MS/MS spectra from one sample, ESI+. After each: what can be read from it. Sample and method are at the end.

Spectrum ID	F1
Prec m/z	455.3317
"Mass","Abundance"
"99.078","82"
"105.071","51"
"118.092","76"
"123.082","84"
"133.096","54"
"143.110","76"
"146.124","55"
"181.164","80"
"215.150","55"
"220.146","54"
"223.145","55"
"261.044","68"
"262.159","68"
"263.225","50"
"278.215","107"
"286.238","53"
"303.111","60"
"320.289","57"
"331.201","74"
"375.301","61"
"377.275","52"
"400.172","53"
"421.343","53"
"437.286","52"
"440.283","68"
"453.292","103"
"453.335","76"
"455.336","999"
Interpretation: Ion formula probably C24H48NaO6+. This ion alone may not settle the call. Retention 6.4 min.

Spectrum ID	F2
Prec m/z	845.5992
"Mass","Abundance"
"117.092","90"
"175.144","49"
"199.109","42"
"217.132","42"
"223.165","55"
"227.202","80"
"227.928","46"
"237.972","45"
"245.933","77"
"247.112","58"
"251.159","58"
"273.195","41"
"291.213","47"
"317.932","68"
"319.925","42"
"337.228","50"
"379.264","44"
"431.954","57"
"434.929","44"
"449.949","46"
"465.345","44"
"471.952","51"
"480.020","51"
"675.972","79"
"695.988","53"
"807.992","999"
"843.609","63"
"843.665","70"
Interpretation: Ion formula probably C44H86NaO13+. This ion alone may not settle the call. Retention 9.0 min.

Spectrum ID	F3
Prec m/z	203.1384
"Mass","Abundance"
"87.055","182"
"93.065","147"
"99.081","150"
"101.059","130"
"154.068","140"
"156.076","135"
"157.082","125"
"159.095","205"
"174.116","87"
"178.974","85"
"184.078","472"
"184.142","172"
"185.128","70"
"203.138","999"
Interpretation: Mass differences fit H2O to 185.128. Low-mass fragments fit 99.081 C6H11O+, 87.055 C3H7N2O+. Retention 2.4 min.

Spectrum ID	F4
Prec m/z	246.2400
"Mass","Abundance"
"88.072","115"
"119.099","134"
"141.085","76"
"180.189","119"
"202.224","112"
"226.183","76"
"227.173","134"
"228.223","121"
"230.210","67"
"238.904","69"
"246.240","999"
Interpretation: Ion formula probably C14H32NO2+. This scan alone may not settle the call. Retention 4.0 min.

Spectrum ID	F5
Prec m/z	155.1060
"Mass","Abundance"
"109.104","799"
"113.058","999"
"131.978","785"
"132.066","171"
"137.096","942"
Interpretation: Mass differences fit H2O to 137.096, C3H6 to 113.058. Retention 3.8 min.

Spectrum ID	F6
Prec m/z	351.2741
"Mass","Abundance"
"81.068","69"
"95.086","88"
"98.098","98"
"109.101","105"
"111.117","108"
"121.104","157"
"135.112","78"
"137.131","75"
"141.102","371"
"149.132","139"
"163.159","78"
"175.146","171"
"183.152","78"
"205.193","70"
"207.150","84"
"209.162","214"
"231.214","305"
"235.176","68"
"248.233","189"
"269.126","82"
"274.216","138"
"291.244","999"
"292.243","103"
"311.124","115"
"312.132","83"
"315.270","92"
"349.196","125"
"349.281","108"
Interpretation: Low-mass fragments fit 149.132 C11H17+, 135.112 C5H15N2O2+, 111.117 C8H15+, 109.101 C8H13+, 95.086 C7H11+. Retention 5.4 min.

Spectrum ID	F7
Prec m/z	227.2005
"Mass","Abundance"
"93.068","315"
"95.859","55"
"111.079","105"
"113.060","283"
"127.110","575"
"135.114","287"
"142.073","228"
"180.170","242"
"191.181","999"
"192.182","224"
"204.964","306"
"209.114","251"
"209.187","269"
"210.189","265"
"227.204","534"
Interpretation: Mass differences fit 2 H2O to 191.181. Low-mass fragments fit 113.060 C6H9O2+. Retention 5.1 min.

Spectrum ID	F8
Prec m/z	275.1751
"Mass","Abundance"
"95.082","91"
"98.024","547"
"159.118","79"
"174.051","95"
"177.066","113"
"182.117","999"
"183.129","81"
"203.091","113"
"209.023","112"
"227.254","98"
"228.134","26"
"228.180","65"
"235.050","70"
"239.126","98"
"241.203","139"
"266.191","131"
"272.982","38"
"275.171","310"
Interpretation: Ion C16H23N2O2+, likely [M+H]+ of C16H22N2O2; structure open. Likely class: Benzene and substituted derivatives. This scan alone may not settle the call. Retention 5.2 min.
Peak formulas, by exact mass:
  98.024 = C4H4NO2+
  177.066 = C9H9N2O2+ loss of C7H14
  182.117 = C10H16NO2+ loss of C6H7N

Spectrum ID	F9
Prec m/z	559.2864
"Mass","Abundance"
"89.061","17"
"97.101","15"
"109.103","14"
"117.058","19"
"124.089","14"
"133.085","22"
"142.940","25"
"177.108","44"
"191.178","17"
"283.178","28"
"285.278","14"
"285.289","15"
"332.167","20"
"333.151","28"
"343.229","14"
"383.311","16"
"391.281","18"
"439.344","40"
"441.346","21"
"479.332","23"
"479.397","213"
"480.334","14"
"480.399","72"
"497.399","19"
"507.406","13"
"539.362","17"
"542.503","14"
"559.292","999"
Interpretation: Mass differences fit SO3 to 479.332. Low-mass fragments fit 97.101 C7H13+. Retention 7.0 min.

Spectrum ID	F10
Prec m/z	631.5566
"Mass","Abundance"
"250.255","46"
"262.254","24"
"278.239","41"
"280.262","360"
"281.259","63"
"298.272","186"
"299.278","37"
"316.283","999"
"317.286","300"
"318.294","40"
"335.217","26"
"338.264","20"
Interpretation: Ion formula probably C36H75N2O6+. Retention 4.9 min.
Peak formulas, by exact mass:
  280.262 = C18H34NO+
  281.259 = C17H33N2O+
  298.272 = C18H36NO2+
  316.283 = C18H38NO3+

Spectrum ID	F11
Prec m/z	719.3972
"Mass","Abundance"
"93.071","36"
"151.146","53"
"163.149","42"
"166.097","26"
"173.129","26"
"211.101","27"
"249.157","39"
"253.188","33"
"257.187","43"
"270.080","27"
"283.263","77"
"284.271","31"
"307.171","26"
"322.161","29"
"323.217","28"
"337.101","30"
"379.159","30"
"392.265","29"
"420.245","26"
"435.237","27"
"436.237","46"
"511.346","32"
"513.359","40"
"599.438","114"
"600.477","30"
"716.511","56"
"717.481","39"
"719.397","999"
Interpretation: Low-mass fragments fit 163.149 C12H19+, 93.071 C7H9+. Retention 8.2 min.

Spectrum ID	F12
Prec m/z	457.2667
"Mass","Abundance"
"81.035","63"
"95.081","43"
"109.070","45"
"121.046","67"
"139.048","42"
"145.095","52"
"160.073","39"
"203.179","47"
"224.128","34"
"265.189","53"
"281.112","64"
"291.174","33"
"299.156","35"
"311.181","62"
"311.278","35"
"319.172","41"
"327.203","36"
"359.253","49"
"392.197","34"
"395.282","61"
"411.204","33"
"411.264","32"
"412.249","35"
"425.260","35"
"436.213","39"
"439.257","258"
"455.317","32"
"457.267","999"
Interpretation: Mass differences fit H2O to 439.257. Retention 5.5 min.

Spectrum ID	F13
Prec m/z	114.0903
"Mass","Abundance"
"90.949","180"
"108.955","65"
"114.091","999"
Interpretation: Ion formula probably C6H12NO+. This scan alone may not settle the call. Retention 1.5 min.

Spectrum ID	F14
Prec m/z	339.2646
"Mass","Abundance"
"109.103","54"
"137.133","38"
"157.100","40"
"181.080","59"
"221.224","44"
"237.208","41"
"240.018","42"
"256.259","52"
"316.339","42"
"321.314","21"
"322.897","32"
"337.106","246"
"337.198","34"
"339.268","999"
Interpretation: The ion is C22H36NaO+. This ion alone may not settle the call. Retention 8.4 min.

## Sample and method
Source: Homo sapiens
Acquired on: maXis
Study design: Skin swabs from the faces of 6 volunteers were profiled by MS/MS before and during daily use of a facial cleanser. Samples came from several face locations at a washout baseline and at several times after first use and after 2 weeks of use. The design tests how the cleanser changes the skin chemistry over time.
Preparation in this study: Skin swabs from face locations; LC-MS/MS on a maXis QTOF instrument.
This injection: treatment: Colgate facial cleanser; time: day 14, 88 hours after use; material: facial skin swab
Study: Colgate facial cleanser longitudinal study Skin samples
Keywords: Facial cleanser, skin, temporal
